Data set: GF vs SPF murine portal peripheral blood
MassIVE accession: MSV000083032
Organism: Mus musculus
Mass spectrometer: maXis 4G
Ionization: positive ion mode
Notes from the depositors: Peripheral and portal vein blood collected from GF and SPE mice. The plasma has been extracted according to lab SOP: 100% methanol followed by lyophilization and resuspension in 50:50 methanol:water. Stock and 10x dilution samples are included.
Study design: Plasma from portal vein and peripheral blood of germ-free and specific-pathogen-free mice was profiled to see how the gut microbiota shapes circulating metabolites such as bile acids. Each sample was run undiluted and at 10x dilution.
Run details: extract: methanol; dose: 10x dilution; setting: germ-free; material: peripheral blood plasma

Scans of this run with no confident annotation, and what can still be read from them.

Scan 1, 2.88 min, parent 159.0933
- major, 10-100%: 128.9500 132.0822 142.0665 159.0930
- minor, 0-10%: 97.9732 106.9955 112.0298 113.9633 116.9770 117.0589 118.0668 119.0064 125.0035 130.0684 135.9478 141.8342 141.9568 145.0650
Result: Mass differences fit HCN to 132.0822.

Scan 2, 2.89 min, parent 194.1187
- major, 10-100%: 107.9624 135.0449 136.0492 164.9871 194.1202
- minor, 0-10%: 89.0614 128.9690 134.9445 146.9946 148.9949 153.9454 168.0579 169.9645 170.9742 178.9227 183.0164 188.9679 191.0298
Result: Best ion formula, uncertain: C11H16NO2+. This scan alone may not settle the call.

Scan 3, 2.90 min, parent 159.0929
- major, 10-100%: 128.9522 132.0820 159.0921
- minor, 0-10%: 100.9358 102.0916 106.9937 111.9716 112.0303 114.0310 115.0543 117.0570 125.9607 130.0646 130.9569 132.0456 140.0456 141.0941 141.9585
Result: Mass differences fit HCN to 132.0820.

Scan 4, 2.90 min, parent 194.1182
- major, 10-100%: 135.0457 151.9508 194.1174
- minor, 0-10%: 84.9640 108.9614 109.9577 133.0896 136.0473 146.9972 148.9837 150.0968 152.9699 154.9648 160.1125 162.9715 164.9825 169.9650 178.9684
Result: Mass differences fit C3H9N to 135.0457.

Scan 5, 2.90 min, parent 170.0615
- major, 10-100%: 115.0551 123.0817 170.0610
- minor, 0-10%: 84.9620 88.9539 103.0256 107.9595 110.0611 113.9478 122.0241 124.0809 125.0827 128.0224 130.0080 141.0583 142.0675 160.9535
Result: Mass differences fit CO to 142.0675.

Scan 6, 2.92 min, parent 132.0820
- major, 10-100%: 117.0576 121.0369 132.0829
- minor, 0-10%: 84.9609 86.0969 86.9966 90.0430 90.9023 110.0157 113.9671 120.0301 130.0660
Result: No confident match or formula.

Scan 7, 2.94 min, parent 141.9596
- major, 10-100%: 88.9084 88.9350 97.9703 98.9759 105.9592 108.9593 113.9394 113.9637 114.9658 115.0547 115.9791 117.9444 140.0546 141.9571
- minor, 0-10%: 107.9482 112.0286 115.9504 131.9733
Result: Reads as inorganic or metal-containing ion. Confidence 0.65.

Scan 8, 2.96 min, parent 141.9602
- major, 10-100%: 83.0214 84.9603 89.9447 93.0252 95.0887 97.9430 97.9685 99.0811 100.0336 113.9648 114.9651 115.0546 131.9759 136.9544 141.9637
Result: Reads as inorganic or metal-containing ion. Confidence 0.65.

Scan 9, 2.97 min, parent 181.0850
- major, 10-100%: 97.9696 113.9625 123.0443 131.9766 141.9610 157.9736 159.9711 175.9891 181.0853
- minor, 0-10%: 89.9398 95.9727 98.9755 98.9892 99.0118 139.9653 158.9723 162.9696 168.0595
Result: Reads as inorganic or metal-containing ion. Confidence 0.80.

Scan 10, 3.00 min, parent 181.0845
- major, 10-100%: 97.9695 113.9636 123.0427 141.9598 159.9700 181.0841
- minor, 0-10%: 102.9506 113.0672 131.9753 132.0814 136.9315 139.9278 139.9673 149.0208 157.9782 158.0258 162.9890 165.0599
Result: Reads as inorganic or metal-containing ion. This scan alone may not settle the call. Confidence 0.78.

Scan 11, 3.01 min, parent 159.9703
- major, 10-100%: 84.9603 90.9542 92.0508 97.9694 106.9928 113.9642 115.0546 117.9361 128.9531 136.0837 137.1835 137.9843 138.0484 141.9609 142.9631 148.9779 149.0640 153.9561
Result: Best ion formula, uncertain: C4H2NO4S+. Much of the strong signal is not assigned to this ion.

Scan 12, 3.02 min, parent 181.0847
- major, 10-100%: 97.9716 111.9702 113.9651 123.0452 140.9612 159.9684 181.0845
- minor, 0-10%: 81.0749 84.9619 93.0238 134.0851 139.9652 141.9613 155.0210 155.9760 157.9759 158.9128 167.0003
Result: Reads as inorganic or metal-containing ion. This scan alone may not settle the call. Confidence 0.75.

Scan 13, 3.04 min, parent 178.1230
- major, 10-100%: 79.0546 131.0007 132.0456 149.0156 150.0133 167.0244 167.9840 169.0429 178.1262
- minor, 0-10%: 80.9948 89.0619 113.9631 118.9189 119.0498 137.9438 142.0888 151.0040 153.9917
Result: Mass differences fit C3H9N to 119.0498.

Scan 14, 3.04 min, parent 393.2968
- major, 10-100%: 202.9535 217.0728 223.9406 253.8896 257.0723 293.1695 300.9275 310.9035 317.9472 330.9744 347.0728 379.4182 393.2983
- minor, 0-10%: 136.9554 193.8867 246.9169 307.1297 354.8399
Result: Best ion formula, uncertain: C22H42NaO4+. Another ion of the same compound would help confirm this. Much of the strong signal is not assigned to this ion.

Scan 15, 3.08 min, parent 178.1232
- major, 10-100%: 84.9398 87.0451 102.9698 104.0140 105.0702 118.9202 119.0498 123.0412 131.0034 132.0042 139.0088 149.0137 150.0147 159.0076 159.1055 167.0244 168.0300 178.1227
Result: Best ion formula, uncertain: C11H16NO+. This spectrum alone may not be enough to confirm it. Much of the strong signal is not assigned to this ion.

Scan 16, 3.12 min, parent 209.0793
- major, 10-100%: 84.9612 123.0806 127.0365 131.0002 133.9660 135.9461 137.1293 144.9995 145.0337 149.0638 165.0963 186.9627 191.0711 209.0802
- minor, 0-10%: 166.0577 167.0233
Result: Mass differences fit H2O to 191.0711, C3H2O3 to 123.0806.

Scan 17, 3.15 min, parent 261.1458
- major, 10-100%: 84.0458 [C4H6NO+] 86.0980 [C5H12N+] 130.0504 [C5H8NO3+] 132.1023 [C6H14NO2+] 198.1118 244.1194 [C11H18NO5+ loss of NH3] 261.1464 [precursor]
- minor, 0-10%: 86.0634 137.0597 142.0522 149.0117 173.9943 183.9265 202.9728 220.8732 222.0272 233.0419 254.9485
Result: Likely formula C11H20N2O5 ([M+H]+, ion C11H21N2O5+). This scan alone may not settle the call. Confidence 0.89.
Ranked candidates for C11H20N2O5 [M+H]+: 0.39 gamma-Glutamylleucine, CC(C)CC(NC(=O)CCC(N)C(=O)O)C(=O)O | 0.21 gamma-Glu-Ile, CCC(C)C(NC(=O)CCC(N)C(=O)O)C(=O)O | 0.05 Glu-Leu, CC(C)CC(NC(=O)C(N)CCC(=O)O)C(=O)O | 0.04 2-[[(4S)-4-amino-4-carboxybutanoyl]amino]hexanoic acid, CCCCC(NC(=O)CCC(N)C(=O)O)C(=O)O | 0.31 something else

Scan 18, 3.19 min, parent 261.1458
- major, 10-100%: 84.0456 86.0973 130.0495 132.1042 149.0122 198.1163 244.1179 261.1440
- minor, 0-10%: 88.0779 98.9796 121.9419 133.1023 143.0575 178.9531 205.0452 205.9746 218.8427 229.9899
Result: Mass differences fit C5H7NO3 to 132.1042.

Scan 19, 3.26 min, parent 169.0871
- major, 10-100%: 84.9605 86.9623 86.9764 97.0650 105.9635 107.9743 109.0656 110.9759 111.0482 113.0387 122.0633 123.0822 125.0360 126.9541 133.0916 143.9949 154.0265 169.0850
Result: Mass differences fit CH2O2 to 123.0822.

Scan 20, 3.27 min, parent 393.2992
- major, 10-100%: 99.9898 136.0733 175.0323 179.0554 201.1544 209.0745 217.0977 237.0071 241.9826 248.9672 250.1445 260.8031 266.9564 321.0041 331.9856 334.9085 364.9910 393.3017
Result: Best ion formula, uncertain: C22H42NaO4+. Another ion of the same compound would help confirm this. Much of the strong signal is not assigned to this ion.

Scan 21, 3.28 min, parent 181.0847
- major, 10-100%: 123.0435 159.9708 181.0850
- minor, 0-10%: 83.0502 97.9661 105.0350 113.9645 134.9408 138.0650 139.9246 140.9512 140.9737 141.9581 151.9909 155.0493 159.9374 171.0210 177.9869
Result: Reads as inorganic or metal-containing ion. This scan alone may not settle the call. Confidence 0.74.

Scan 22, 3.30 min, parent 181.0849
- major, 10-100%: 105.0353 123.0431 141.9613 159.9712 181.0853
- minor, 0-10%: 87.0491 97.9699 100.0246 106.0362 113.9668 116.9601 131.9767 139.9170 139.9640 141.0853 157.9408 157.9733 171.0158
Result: Reads as inorganic or metal-containing ion. This scan alone may not settle the call. Confidence 0.71.

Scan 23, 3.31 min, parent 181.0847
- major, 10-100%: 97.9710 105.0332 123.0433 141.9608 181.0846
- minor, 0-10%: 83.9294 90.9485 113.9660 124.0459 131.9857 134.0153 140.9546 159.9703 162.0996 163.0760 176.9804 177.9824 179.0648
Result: Reads as inorganic or metal-containing ion. This scan alone may not settle the call. Confidence 0.72.

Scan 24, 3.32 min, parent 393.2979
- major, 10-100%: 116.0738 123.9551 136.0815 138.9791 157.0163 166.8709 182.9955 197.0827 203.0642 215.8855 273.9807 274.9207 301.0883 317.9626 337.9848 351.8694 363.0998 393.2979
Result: Best ion formula, uncertain: C22H42NaO4+. Another ion of the same compound would help confirm this. Much of the strong signal is not assigned to this ion.

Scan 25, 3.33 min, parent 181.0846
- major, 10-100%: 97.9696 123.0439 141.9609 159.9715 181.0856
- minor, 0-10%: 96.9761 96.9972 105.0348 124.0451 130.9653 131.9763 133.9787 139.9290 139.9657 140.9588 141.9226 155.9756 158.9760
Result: Reads as inorganic or metal-containing ion. This scan alone may not settle the call. Confidence 0.71.
